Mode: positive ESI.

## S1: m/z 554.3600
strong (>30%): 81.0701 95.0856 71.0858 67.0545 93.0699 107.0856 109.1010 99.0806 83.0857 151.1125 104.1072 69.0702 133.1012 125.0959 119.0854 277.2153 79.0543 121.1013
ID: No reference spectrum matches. Candidate ion formulas, none certain: C30H53NO6P+, score 0.49. By mass alone: 151.1125 C10H15O+, 119.0854 C9H11+, 109.1010 C8H13+, 107.0856 C8H11+, 104.1072 C5H14NO+, 95.0856 C7H11+, 93.0699 C7H9+, 83.0857 C6H11+, 81.0701 C6H9+, 79.0543 C6H7+, 71.0858 C5H11+, 69.0702 C5H9+, 67.0545 C5H7+. Commonly read as 104.1072 (choline), though other structures fit. Elutes at 5.1 min.

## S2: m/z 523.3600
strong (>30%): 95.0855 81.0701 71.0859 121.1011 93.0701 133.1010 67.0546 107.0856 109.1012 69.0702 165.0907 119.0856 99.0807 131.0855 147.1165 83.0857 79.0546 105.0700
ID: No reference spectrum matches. Candidate ion formulas, none certain: C30H51O7+, score 0.28; C34H51O2S+, score 0.09. By mass alone: 147.1165 C11H15+, 131.0855 C10H11+, 119.0856 C9H11+, 109.1012 C8H13+, 107.0856 C8H11+, 105.0700 C8H9+, 95.0855 C7H11+, 93.0701 C7H9+, 83.0857 C6H11+, 81.0701 C6H9+, 79.0546 C6H7+, 71.0859 C5H11+, 69.0702 C5H9+, 67.0546 C5H7+. Elutes at 5.1 min.

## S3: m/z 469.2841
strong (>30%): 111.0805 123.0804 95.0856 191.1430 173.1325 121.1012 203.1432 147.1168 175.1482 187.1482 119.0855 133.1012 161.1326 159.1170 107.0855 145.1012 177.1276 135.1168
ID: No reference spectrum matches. Candidate ion formulas, none certain: C31H37N2O2+, score 0.13. By mass alone: 173.1325 C13H17+, 161.1326 C12H17+, 159.1170 C12H15+, 147.1168 C11H15+, 145.1012 C11H13+, 135.1168 C10H15+, 119.0855 C9H11+, 107.0855 C8H11+, 95.0856 C7H11+. Elutes at 5.0 min.

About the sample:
Source: Mus musculus
Mass spectrometer: Q Exactive
Study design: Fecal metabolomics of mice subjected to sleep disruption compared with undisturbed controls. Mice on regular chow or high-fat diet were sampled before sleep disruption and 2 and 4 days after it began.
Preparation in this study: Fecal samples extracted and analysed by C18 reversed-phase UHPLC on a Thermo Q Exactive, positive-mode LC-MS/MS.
Treatment: control (no sleep disruption)
Strain: C57BL/6N
Time: before sleep disruption
Material: feces
Medium: regular chow diet
Latitude and longitude as deposited: 42.06 N, 87.67 W
Method: C18 RP UHPLC, Q Exactive, positive mode
Title: ONR MouseStudy
